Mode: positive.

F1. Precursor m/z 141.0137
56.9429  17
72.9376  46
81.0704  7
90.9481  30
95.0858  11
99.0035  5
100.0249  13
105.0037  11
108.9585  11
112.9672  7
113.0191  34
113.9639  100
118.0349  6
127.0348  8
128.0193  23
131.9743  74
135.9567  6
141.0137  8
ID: Reads as inorganic or metal-containing ion. tR 14.8 min.

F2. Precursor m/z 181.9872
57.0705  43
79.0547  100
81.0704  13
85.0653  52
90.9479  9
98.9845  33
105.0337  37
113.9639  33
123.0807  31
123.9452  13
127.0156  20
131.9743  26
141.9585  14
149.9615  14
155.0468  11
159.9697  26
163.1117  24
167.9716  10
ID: Reads as inorganic or metal-containing ion. This scan alone may not settle the call. tR 14.8 min.

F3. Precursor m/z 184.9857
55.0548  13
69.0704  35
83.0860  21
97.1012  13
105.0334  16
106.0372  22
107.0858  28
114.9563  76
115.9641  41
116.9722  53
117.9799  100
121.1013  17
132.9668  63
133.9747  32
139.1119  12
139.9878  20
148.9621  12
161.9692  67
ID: Reads as inorganic or metal-containing ion. tR 14.8 min.

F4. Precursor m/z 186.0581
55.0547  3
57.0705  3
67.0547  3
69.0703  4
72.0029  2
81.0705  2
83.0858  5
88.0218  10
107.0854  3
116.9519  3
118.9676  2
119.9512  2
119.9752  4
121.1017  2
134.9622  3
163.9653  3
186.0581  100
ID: Reads as inorganic or metal-containing ion. This scan alone may not settle the call. tR 14.8 min.

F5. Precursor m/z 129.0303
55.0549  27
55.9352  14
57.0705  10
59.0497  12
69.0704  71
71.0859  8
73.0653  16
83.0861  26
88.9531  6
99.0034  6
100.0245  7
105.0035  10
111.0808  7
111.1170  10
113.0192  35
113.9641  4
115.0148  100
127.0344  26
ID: Not annotated. tR 14.8 min.

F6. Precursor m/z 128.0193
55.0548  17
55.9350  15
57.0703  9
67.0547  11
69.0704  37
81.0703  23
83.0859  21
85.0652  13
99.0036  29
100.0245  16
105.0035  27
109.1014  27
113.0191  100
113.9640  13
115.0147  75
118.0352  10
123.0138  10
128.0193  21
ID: Neutral losses: CO to 100.0245. tR 14.9 min.

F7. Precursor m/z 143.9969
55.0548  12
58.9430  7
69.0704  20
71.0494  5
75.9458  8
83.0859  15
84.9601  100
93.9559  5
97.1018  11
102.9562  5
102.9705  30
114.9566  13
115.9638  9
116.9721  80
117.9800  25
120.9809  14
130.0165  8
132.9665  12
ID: Reads as inorganic or metal-containing ion. tR 14.9 min.

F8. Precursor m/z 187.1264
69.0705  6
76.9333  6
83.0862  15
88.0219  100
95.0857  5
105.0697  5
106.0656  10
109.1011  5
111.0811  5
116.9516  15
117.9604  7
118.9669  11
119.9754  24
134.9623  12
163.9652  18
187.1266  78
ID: Likely 3-cyclohexyl-1,1-dimethylthiourea, CN(C)C(=S)NC1CCCCC1 (C9H18N2S, [M+H]+). tR 14.9 min.
Chance of each structure for C9H18N2S [M+H]+: 3-cyclohexyl-1,1-dimethylthiourea, CN(C)C(=S)NC1CCCCC1 (0.71) | other (0.29)
Peak assignments: 187.1266: C9H19N2S+ precursor | 109.1011: C8H13+ (loss of CH6N2S) | 95.0857: C7H11+ (loss of C2H8N2S) | 88.0219: C3H6NS+ (loss of C6H13N) | 83.0862: C6H11+ from *C1CCCCC1 | 69.0705: C5H9+ (loss of C4H10N2S)

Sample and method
Sample origin: Pavona decussata
Instrument: ThermoTM Q-ExactiveTM mass spectrometer
Preparation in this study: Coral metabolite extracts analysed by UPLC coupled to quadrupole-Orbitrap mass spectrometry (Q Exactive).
Material: coral
Dataset: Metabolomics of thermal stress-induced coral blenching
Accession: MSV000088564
